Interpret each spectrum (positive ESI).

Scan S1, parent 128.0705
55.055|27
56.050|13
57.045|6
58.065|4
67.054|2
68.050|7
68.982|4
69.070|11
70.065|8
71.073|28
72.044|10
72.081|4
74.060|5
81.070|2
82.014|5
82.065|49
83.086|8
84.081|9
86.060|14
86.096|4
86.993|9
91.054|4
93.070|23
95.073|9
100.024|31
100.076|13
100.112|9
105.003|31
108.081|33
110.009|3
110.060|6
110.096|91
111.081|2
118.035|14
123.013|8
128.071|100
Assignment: The ion is C6H10NO2+. This scan alone may not settle the call. RT 171 s.

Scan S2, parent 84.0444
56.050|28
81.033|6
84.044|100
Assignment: C4H6NO+; most likely C4H5NO as [M+H]+. No structure assigned. Estimated probability 0.82. RT 172 s.
Peak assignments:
84.044: precursor
56.050: C3H6N+ (CO lost)

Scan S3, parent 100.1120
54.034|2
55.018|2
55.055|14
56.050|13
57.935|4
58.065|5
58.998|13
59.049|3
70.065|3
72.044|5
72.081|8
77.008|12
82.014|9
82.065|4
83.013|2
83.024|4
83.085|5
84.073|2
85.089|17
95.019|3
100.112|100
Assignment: C6H14N+; most likely C6H13N as [M+H]+. No structure assigned. RT 172 s.

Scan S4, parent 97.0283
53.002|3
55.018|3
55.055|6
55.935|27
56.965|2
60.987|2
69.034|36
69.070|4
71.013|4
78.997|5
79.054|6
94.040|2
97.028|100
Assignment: Ion formula probably C5H5O2+. Possibly formed in the source. RT 173 s.

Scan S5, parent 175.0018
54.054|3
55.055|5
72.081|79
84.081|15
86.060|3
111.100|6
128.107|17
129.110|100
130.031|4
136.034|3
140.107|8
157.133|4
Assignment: Unknown. RT 174 s.

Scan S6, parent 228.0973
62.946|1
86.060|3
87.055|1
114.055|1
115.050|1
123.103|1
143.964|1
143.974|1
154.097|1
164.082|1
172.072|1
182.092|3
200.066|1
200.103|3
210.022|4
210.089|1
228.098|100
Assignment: Ion formula probably C9H14N3O4+. Class: Carboxylic acids and derivatives. Estimated probability 0.79. RT 174 s.
Peak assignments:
228.098: precursor
200.103: C8H14N3O3+ (CO lost)
200.066: C7H10N3O4+ (C2H4 lost)
182.092: C8H12N3O2+ (CH2O2 lost)
172.072: C6H10N3O3+ (C3H4O lost)
164.082: C8H10N3O+ (CH2O2 + H2O lost)
154.097: C7H12N3O+ (C2H2O3 lost)
115.050: C4H7N2O2+
114.055: C5H8NO2+
87.055: C3H7N2O+
86.060: C4H8NO+

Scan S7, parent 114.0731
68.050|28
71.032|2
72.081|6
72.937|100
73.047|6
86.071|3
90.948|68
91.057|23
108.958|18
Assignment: Unassigned. RT 179 s.

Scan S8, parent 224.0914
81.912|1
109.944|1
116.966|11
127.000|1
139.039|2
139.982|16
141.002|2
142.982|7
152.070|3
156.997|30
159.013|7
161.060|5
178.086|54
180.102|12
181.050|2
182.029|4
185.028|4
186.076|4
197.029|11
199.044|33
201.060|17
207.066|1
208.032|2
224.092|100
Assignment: C11H14NO4+; most likely C11H13NO4 as [M+H]+. No structure assigned. RT 181 s.

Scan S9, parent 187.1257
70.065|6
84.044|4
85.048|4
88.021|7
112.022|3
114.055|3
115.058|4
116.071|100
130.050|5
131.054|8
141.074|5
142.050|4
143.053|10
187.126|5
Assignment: By mass alone: 70.065 C4H8N+. RT 182 s.

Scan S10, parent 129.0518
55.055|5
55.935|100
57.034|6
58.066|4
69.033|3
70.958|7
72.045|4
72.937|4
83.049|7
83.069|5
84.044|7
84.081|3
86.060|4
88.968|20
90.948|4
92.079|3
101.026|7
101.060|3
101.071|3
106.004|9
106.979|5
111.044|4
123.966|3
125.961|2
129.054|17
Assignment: Ion formula probably C4H10NaO3+. This ion alone may not settle the call. RT 183 s.

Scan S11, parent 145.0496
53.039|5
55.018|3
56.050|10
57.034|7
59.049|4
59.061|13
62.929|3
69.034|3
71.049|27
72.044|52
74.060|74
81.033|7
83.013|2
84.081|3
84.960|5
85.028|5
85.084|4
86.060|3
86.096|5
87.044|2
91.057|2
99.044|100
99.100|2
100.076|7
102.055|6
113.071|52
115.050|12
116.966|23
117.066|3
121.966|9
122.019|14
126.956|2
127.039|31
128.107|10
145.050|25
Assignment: The ion is C6H9O4+. Some main peaks are unassigned, so the spectrum may be mixed. RT 186 s.

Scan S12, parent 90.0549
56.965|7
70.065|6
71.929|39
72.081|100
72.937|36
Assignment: Ion formula probably C3H8NO2+. Some main peaks are unassigned, so the spectrum may be mixed. RT 187 s.

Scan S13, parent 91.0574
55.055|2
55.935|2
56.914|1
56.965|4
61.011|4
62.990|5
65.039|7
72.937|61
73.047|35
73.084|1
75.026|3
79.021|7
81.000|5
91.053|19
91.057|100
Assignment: Precursor loses H2O to 73.047. RT 187 s.

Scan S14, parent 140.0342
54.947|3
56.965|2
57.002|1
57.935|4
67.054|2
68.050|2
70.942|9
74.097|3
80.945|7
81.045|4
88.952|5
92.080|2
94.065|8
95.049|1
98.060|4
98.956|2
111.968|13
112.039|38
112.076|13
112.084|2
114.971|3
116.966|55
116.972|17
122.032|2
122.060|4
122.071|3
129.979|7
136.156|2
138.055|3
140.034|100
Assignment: Ion formula probably C6H6NO3+. RT 189 s.

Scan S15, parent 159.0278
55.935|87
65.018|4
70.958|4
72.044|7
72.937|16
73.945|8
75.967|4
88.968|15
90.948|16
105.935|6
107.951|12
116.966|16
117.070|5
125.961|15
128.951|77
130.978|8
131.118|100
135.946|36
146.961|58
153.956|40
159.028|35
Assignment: Reads as inorganic or metal-containing ion. Estimated probability 0.80. RT 189 s.

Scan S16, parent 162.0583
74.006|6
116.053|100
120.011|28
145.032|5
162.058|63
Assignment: [M+H]+ of C6H11NO2S; best candidate, uncertain: S-allyl-L-cysteine, C=CCSCC(N)C(=O)O. Estimated probability 0.58. RT 190 s.
Possible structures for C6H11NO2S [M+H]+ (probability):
S-allyl-L-cysteine, C=CCSCC(N)C(=O)O: 0.58
6-methylthiomorpholine-3-carboxylic acid, CC1CNC(C(=O)O)CS1: 0.05
5-methylthiomorpholine-3-carboxylic acid, CC1CSCC(C(=O)O)N1: 0.03
something else: 0.34
Peak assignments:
162.058: precursor
145.032: C6H9O2S+ (NH3 lost)
120.011: C3H6NO2S+ (C3H6 lost)
116.053: C5H10NS+ (CH2O2 lost)
74.006: C2H4NS+ (C4H8O2 lost)

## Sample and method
Sample origin: Homo sapiens
Run details: extract: lyophilized; material: stool; treatment: omnivore diet; method: LC-MS/MS positive, data-dependent MS2 setting IE1
Dataset: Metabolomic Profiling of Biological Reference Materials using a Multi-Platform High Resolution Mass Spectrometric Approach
Keywords: Metabolomics, Biofluid
